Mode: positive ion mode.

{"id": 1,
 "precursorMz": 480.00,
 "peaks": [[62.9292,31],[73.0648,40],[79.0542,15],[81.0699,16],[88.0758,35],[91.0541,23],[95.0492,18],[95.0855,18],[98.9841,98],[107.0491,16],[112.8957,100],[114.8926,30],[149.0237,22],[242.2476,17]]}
Likely inorganic or metal-containing ion. This scan alone may not settle the call. Eluted at 1414 s.

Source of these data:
Species named by the depositors: Water
Study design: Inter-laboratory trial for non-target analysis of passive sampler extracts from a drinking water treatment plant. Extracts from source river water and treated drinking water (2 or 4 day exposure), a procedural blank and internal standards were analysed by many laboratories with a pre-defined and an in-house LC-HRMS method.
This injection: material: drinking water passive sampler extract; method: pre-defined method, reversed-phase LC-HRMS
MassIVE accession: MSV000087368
